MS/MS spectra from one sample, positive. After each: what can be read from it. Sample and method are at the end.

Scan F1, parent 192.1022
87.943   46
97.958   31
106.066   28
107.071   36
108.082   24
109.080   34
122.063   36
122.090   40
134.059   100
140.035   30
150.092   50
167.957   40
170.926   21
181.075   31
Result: Tentative composition C11H14NO2+. Some main peaks are unassigned, so the spectrum may be mixed. RT 3.3 min.

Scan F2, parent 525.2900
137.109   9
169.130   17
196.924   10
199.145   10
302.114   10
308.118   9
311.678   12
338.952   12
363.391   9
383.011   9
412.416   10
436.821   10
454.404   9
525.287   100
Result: Tentative composition C22H46NaO12+. This ion alone may not settle the call. RT 3.9 min.

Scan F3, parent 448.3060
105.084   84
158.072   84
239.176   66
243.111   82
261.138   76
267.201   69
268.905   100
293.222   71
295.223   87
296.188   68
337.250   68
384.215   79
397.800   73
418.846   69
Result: Tentative composition C26H42NO5+. Some main peaks are unassigned, so the spectrum may be mixed. RT 4.9 min.

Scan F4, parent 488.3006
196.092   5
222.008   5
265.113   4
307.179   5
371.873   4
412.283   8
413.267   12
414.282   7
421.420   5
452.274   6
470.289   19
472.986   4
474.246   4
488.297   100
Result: Tentative composition C26H43NNaO6+. A better scan would help confirm this. RT 4.9 min.

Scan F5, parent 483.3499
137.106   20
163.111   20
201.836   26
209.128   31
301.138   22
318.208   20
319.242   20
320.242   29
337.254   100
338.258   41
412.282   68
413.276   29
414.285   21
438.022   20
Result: [M+NH4]+ of C26H43NO6; probably glycocholic acid, CC(CCC(=O)NCC(=O)O)C1CCC2C3C(O)CC4CC(O)CCC4(C)C3CC(O)C12C or a near isomer. A better scan would help confirm this. Estimated probability 0.71. RT 5.1 min.
Structure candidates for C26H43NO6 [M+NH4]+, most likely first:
17% glycocholic acid, CC(CCC(=O)NCC(=O)O)C1CCC2C3C(O)CC4CC(O)CCC4(C)C3CC(O)C12C
7% CC(CCC(=O)NCC(=O)O)C1CCC2C3CC(O)C4CC(O)CCC4(C)C3CC(O)C12C
4% CC(CCC(=O)NCC(=O)O)C1CCC2C3CC(O)C4C(O)CCCC4(C)C3CC(O)C12C
4% CC(CCC(=O)NCOC=O)C1CCC2C3C(O)CC4CC(O)CCC4(C)C3CC(O)C12C
68% something else
Peaks:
337.254 = C24H33O+
320.242 = C16H34NO5+
301.138 = C13H21N2O6+
209.128 = C11H17N2O2+
163.111 = C11H15O+
137.106 = C8H13N2+

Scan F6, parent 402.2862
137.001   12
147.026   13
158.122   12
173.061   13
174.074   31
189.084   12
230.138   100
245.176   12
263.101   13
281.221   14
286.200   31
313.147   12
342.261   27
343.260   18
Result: Tentative composition C21H40NO6+. A better scan would help confirm this. Estimated probability 0.69. RT 5.8 min.
Peaks:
342.261 = C19H36NO4+ loss of C2H4O2
286.200 = C15H28NO4+
245.176 = C13H25O4+
230.138 = C11H20NO4+
174.074 = C7H12NO4+
173.061 = C11H9O2+

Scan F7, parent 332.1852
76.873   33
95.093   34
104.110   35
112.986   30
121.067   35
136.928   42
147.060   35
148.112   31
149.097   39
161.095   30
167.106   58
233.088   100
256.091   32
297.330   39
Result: Tentative composition C19H26NO4+. Some main peaks are unassigned, so the spectrum may be mixed. RT 6.5 min.

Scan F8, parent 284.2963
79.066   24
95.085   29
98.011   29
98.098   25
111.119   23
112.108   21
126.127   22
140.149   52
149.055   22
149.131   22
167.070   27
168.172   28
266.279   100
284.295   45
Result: Tentative composition C18H38NO+. A better scan would help confirm this. Some main peaks are unassigned, so the spectrum may be mixed. RT 9.3 min.

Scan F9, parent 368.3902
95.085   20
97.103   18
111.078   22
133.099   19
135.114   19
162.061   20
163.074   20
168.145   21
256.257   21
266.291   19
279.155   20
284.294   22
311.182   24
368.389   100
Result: Tentative composition C24H50NO+. A better scan would help confirm this. Some main peaks are unassigned, so the spectrum may be mixed. RT 10.8 min.

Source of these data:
The study covers: Acropora, Porites
MS platform: maXis
Extract: 70% methanol
Setting: Starbuck island
Transect sample: A
Method: maXis qTOF positive mode
Material: coral or algae tissue disc
Title: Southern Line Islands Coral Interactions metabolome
